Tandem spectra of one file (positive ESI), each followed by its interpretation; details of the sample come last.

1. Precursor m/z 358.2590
0-10%: [81.0701 [C6H9+] 95.0857 99.0808 [C6H11O+] 116.1072 [C6H14NO+] 305.2105 [C19H29O3+]]
10-50%: [98.0966 [C6H12N+] 198.1490 [C11H20NO2+]]
50-100%: [226.1441 [C12H20NO3+] 258.1703 [C13H24NO4+]]
What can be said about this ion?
Ion formula probably C19H36NO5+. Retention time: 8.5 min.

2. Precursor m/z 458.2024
0-10%: [83.0493 [C5H7O+] 115.0756 [C6H11O2+] 129.0547 [C6H9O3+] 143.0704 [C7H11O3+] 149.0234 [C8H5O3+] 161.0814 163.0392 [C9H7O3+] 207.0657 [C11H11O4+]]
10-50%: [111.0442 [C6H7O2+] 155.0704 [C8H11O3+] 187.0967 [C9H15O4+] 193.0496 [C10H9O4+] 281.1023 [C14H17O6+] 409.1497 [C20H25O9+] 423.1655 [C21H27O9+]]
50-100%: [237.0760 [C12H13O5+]]
What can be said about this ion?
Likely formula C21H28O10 ([M+NH4]+, ion C21H32NO10+). Retention time: 8.1 min.

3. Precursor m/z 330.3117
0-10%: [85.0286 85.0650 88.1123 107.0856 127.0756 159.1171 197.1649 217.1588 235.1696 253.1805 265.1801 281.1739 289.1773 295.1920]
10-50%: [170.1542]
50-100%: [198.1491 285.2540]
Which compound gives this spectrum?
Neutral losses: C2H7N to 285.2540. By mass alone: 170.1542 C10H20NO+, 88.1123 C5H14N+. Retention time: 8.2 min.

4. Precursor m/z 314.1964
10-50%: [95.0856 [C7H11+] 99.0442 [C5H7O2+] 105.0335 [C7H5O+] 109.1015 [C8H13+] 121.1007 [C9H13+] 133.1017 [C10H13+] 151.1117 [C10H15O+] 159.1165 [C12H15+] 195.1383 [C12H19O2+] 237.1490 [C14H21O3+] 247.1337 [C15H19O3+] 251.1637 [C15H23O3+] 265.1437 [C15H21O4+] 279.1583 279.1950 296.2345 297.1692 [C16H25O5+]]
50-100%: [163.0756 [C10H11O2+]]
Annotation?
Likely formula C16H24O5 ([M+NH4]+, ion C16H28NO5+). Retention time: 8.4 min.

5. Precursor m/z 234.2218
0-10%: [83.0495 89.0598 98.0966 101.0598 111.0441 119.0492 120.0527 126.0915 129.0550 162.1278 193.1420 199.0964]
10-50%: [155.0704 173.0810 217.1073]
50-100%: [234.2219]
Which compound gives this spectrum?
By mass alone: 162.1278 C11H16N+. Retention time: 8.2 min.

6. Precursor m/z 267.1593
10-50%: [85.0650 [C5H9O+] 99.0444 [C5H7O2+] 123.0804 [C8H11O+] 133.1012 [C10H13+] 145.1016 [C11H13+] 147.1169 [C11H15+] 149.0963 [C10H13O+] 175.1119 [C12H15O+] 189.1270 [C13H17O+] 207.1376 [C13H19O2+] 223.1333 [C13H19O3+] 231.1743 267.1580 [C15H23O4+ precursor]]
50-100%: [205.1227 [C13H17O2+] 213.1642 231.1385 [C15H19O2+] 249.1492 [C15H21O3+] 249.1855]
What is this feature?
Ion formula C15H23O4+; adduct and structure open. Retention time: 7.8 min.

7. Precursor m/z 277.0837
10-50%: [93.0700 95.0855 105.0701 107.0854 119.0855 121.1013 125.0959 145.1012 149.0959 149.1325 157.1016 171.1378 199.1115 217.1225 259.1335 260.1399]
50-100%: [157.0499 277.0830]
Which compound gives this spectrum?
By mass alone: 157.1016 C12H13+, 157.0499 C7H9O4+, 149.0959 C10H13O+, 125.0959 C8H13O+, 121.1013 C9H13+, 119.0855 C9H11+, 107.0854 C8H11+, 105.0701 C8H9+, 95.0855 C7H11+, 93.0700 C7H9+. Retention time: 7.7 min.

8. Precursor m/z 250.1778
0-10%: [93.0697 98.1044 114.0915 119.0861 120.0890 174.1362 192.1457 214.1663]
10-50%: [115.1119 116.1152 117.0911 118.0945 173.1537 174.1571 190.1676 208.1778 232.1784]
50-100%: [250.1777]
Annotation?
Ion formula C13H25NNaO2+; adduct and structure open. Another ion of the same compound would help confirm this. Retention time: 8.3 min.

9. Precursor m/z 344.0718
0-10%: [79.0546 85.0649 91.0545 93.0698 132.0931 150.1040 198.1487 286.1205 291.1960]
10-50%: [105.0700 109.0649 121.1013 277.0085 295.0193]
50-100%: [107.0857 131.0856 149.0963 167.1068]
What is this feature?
By mass alone: 131.0856 C10H11+, 121.1013 C9H13+, 109.0649 C7H9O+, 107.0857 C8H11+, 105.0700 C8H9+, 93.0698 C7H9+, 91.0545 C7H7+, 85.0649 C5H9O+, 79.0546 C6H7+. Tentative formulas, best first: C15H19ClNO4S+ (score 0.09, explains 91%). Retention time: 8.2 min.

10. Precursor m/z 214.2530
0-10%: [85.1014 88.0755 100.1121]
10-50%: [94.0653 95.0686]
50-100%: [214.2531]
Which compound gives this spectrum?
Ion formula C14H32N+; adduct and structure open. Retention time: 8.4 min.

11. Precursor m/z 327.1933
0-10%: [80.9481 81.0699 [C6H9+] 85.0650 95.0854 105.0699 [C8H9+] 107.0858 165.0918 174.9922 175.1120 253.1085 263.1649 267.0768 281.0931 291.1949 309.0875]
10-50%: [98.9845 [H4O4P+] 215.0682 [C6H16O6P+]]
50-100%: [103.0755 [C5H11O2+]]
Best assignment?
Likely formula C14H31O6P ([M+H]+, ion C14H32O6P+). Retention time: 8.5 min.

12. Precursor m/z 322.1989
0-10%: [101.0601 [C5H9O2+] 131.0704 [C6H11O3+] 280.0990 287.1867]
10-50%: [229.1438 [C12H21O4+]]
50-100%: [290.1729 [C15H25NNaO3+] 322.1987 [C16H29NNaO4+ precursor]]
Identity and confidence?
Ion formula probably C16H29NNaO4+. Retention time: 8.0 min.

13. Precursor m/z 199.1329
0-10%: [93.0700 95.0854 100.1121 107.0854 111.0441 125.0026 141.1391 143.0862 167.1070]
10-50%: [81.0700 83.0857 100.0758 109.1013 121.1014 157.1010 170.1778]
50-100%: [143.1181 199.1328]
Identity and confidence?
Likely formula C11H18O3 ([M+H]+, ion C11H19O3+). Retention time: 7.8 min.

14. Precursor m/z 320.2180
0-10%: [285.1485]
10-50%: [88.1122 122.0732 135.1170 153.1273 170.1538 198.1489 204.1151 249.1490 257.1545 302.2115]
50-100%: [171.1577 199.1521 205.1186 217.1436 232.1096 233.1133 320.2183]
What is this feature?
By mass alone: 170.1538 C10H20NO+, 153.1273 C10H17O+, 135.1170 C10H15+, 88.1122 C5H14N+. Retention time: 8.2 min.

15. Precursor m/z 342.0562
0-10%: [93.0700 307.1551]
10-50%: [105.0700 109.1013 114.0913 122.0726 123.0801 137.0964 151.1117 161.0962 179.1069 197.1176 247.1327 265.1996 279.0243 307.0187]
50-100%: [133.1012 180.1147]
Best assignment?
Neutral losses: H2O + NH3 to 307.0187. By mass alone: 137.0964 C9H13O+, 133.1012 C10H13+, 123.0801 C8H11O+, 114.0913 C6H12NO+, 109.1013 C8H13+, 105.0700 C8H9+, 93.0700 C7H9+. Tentative formulas, best first: C15H17ClNO4S+ (score 0.19, explains 87%). Retention time: 8.2 min.

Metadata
Source given for the study: environmental samples
MS platform: Q Exactive
Run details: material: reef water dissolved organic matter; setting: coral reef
Title: Moorea2021 Diel PearlJam Recharge
